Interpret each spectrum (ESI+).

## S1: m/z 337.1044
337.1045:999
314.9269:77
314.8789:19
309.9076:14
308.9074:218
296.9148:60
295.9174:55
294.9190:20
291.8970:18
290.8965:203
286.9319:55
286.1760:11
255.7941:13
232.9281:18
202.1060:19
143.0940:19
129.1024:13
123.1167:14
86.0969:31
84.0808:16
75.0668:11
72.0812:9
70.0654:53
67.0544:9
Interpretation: By mass alone: 129.1024 C6H13N2O+, 123.1167 C9H15+, 86.0969 C5H12N+, 84.0808 C5H10N+, 70.0654 C4H8N+. Commonly read as 70.0654 (proline immonium), though other structures fit. No formula scored well. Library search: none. Elutes at 2.1 min.

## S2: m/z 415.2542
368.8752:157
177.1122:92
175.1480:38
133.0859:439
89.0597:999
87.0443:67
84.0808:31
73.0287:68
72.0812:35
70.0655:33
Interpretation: [M+H]+ of C18H38O10; probably Nonaethylene glycol, OCCOCCOCCOCCOCCOCCOCCOCCOCCO or a near isomer. Likely class: Organooxygen compounds. Elutes at 2.1 min.
Structure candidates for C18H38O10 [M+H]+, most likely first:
Nonaethylene glycol, OCCOCCOCCOCCOCCOCCOCCOCCOCCO: 0.43
other: 0.57
Peaks:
73.0287: C3H5O2+
87.0443: C4H7O2+
89.0597: C4H9O2+
133.0859: C6H13O3+
177.1122: C8H17O4+

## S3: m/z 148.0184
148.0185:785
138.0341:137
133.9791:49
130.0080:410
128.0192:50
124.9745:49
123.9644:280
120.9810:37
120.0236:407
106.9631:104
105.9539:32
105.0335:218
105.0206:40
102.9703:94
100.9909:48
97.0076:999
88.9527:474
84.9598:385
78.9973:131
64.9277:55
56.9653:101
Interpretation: Mass differences fit H2O to 130.0080, CO to 120.0236. No formula scored well. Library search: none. Elutes at 1.9 min.

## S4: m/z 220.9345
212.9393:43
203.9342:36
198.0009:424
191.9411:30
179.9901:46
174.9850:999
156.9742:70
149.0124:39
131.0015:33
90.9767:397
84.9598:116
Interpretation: Likely inorganic or metal-containing ion. Elutes at 1.8 min.

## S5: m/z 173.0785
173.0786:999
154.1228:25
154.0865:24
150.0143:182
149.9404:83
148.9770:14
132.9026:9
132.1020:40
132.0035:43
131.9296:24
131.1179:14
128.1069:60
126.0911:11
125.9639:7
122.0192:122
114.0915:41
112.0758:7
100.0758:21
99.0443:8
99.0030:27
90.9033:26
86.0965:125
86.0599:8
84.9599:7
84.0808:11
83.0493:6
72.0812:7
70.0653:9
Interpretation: By mass alone: 100.0758 C5H10NO+. No formula scored well. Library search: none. Elutes at 2.3 min.

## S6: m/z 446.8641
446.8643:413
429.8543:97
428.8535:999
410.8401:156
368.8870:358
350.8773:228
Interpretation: Likely inorganic or metal-containing ion. Elutes at 1.8 min.

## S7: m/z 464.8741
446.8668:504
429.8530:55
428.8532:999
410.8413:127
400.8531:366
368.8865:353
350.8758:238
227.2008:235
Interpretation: Likely inorganic or metal-containing ion. Elutes at 1.8 min.

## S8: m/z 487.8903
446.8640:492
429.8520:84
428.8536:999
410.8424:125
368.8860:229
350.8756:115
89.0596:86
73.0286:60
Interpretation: Likely inorganic or metal-containing ion. Elutes at 2.0 min.

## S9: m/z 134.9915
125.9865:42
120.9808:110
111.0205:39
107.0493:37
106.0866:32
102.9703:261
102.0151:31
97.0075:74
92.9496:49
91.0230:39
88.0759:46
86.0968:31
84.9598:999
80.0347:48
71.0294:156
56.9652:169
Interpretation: Likely inorganic or metal-containing ion. This scan alone may not settle the call. Elutes at 2.1 min.

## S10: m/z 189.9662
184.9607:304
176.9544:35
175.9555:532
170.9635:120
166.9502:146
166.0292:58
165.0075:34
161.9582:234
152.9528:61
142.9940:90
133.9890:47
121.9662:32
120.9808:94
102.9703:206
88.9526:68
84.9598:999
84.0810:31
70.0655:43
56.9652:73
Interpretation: Likely inorganic or metal-containing ion. Elutes at 1.9 min.

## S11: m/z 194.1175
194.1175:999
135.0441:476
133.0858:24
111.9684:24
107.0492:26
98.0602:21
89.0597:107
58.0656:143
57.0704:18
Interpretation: Tentatively (4-carboxyphenyl)methyl-trimethylazanium, C[N+](C)(C)Cc1ccc(C(=O)O)cc1 (C11H16NO2, [M]+). Elutes at 2.3 min.
Structure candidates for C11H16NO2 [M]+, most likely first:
(4-carboxyphenyl)methyl-trimethylazanium, C[N+](C)(C)Cc1ccc(C(=O)O)cc1: 0.56
(3-carboxyphenyl)methyl-trimethylazanium, C[N+](C)(C)Cc1cccc(C(=O)O)c1: 0.06
other: 0.38
Peaks:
58.0656: C3H8N+ loss of C8H8O2
98.0602: C5H8NO+ loss of C6H8O
107.0492: C7H7O+ loss of C4H9NO
135.0441: C8H7O2+ loss of C3H9N
194.1175: C11H16NO2+ (precursor)

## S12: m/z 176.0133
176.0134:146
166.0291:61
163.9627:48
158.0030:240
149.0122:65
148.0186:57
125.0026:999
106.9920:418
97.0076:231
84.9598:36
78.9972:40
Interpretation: Reads as calcium adduct ion (CaC6H6N3O+). Elutes at 1.9 min.

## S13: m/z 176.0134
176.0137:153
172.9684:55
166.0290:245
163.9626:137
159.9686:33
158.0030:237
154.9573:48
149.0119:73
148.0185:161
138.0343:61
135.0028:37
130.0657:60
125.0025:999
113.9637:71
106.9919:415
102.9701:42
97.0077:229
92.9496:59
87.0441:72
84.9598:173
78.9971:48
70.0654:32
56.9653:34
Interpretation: Reads as calcium adduct ion (CaC6H6N3O+). Elutes at 2.2 min.

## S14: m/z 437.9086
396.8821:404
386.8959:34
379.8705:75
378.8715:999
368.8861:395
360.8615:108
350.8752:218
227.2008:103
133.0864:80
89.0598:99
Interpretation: Likely inorganic or metal-containing ion. Elutes at 2.1 min.

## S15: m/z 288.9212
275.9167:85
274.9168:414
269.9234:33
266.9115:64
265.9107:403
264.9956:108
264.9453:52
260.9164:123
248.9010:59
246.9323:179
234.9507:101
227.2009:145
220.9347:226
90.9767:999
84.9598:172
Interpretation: Likely inorganic or metal-containing ion. Elutes at 1.9 min.

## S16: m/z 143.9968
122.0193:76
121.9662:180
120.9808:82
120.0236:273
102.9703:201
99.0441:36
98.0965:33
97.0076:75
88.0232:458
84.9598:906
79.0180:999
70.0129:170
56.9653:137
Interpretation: Likely inorganic or metal-containing ion. This scan alone may not settle the call. Elutes at 2.1 min.

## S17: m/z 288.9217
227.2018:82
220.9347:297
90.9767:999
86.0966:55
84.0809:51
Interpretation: By mass alone: 86.0966 C5H12N+, 84.0809 C5H10N+. No formula scored well. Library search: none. Elutes at 2.2 min.

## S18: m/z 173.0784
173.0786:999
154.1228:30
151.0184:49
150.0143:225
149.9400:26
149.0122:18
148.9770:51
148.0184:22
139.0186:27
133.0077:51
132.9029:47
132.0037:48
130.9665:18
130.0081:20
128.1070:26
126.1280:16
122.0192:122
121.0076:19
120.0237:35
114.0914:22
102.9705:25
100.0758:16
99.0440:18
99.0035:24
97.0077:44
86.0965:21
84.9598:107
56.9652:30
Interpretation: Ion formula probably C6H14NaO4+. Another ion of the same compound would help confirm this. Elutes at 1.8 min.

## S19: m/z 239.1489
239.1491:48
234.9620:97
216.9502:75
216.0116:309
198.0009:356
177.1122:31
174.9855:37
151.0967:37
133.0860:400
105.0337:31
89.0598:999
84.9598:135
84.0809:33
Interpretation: [M+H]+ of C10H22O6, probably pentaethylene glycol, OCCOCCOCCOCCOCCO. Likely class: Organooxygen compounds. This scan alone may not settle the call. Elutes at 2.1 min.
Structure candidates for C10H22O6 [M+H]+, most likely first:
pentaethylene glycol, OCCOCCOCCOCCOCCO: 0.81
other: 0.19
Peaks:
89.0598: C4H9O2+ (piece *CCOCCO)
133.0860: C6H13O3+ (piece *CCOCCOCCO)
239.1491: C10H23O6+ (precursor)

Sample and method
Mass spectrometer: Q Exactive
Study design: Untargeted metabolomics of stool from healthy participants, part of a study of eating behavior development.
Method: C18 RP-UHPLC, Q Exactive, positive mode
Run type: blank
Title: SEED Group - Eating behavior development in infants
Tags: Metabolomics
Accession: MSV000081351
